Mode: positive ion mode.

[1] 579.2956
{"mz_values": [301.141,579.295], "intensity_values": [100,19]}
Ion formula probably C32H44NaO8+. Retention time: 5.4 min.
Fragment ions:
- 301.141 = C16H22NaO4+
- 579.295 = C32H44NaO8+ (precursor)

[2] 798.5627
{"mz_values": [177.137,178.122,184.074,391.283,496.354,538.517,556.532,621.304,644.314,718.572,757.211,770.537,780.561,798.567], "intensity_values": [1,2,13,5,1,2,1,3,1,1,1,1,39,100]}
Composition C44H81NO9P+; not identified further. Retention time: 4.7 min.

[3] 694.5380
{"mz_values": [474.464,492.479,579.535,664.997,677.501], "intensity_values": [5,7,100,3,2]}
Composition C37H77NO8P+; not identified further. Retention time: 5.1 min.

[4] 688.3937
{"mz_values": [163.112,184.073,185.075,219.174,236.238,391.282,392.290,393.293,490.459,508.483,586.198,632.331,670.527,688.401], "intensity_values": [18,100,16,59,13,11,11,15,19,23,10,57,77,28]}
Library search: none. Formula: undetermined. Precursor loses C4H8 to 632.331. Low-mass fragments fit 163.112 C11H15O+. Retention time: 5.2 min.

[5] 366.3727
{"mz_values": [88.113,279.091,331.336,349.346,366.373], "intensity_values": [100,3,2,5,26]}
[M+H]+ of C24H47NO; a weak lead is N-pentylnonadec-9-enamide, CCCCCCCCCC=CCCCCCCCC(=O)NCCCCC or something close to it. Retention time: 5.4 min.
Fragment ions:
- 88.113 = C5H14N+
- 349.346 = C24H45O+
- 366.373 = C24H48NO+ (precursor)
Candidates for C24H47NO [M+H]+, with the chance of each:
- 16% N-pentylnonadec-9-enamide, CCCCCCCCCC=CCCCCCCCC(=O)NCCCCC
- 84% not listed

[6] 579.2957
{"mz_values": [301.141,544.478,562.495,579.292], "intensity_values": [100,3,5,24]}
Ion formula probably C32H44NaO8+. A better scan would help confirm this. Retention time: 5.0 min.

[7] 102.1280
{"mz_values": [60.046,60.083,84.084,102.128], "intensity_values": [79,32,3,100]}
Ion formula probably C6H16N+. Retention time: 5.4 min.

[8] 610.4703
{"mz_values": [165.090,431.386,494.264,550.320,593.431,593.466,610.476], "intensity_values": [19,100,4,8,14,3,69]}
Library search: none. Candidate ion formulas, none certain: C35H64NO7+ 0.34. Retention time: 5.0 min.

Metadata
Sample origin: Homo sapiens
Study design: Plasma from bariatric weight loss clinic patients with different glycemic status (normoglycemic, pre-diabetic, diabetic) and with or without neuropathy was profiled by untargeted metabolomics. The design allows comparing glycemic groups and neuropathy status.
Run details: material: plasma; clinical group: diabetic; neuropathy: present; method: reversed-phase LC-MS positive mode QTOF
Project: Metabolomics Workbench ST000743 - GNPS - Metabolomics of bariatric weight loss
